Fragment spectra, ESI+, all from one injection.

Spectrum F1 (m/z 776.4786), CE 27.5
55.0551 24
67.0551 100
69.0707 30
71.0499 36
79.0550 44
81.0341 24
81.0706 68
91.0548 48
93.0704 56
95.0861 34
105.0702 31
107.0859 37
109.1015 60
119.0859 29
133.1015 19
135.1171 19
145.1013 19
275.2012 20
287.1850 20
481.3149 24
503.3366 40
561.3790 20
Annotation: Small ions: 145.1013 C11H13+, 135.1171 C10H15+, 133.1015 C10H13+, 119.0859 C9H11+, 109.1015 C8H13+, 107.0859 C8H11+, 105.0702 C8H9+, 95.0861 C7H11+, 93.0704 C7H9+, 91.0548 C7H7+. Commonly read as 91.0548 (benzyl or tropylium), though other structures fit.

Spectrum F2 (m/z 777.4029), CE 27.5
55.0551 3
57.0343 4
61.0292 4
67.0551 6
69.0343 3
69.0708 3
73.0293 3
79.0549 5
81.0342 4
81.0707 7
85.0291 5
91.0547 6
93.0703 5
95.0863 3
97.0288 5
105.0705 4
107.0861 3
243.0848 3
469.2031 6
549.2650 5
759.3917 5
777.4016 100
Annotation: Precursor loses H2O to 759.3917. Small ions: 107.0861 C8H11+, 105.0705 C8H9+, 97.0288 C5H5O2+, 93.0703 C7H9+, 91.0547 C7H7+. Commonly read as 91.0547 (benzyl or tropylium), though other structures fit.

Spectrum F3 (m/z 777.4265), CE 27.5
69.0343 11 C4H5O+
81.0705 9 C6H9+
85.0291 10 C4H5O2+
91.0547 10 C7H7+
95.0859 12 C7H11+
107.0862 19 C8H11+
121.0650 10 C8H9O+
121.1014 11 C9H13+
133.1014 11 C10H13+
143.0566 80
149.0960 32 C10H13O+
149.1325 12 C11H17+
151.0392 100 C8H7O3+
163.1482 12 C12H19+
167.0704 14 C9H11O3+
173.1328 12 C13H17+
175.0388 13 C10H7O3+
177.0550 13 C10H9O3+
191.1433 32 C13H19O+
207.0649 18 C11H11O4+
209.1538 99 C13H21O2+
303.0513 24
Annotation: Ion formula probably C38H65O16+.

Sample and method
Organism listed for the study: Wisteria sinensis
Mass spectrometer: Q Exactive
Project: Reference metabolome of Wisteria sinensis, several tissues, redundant spectra removed
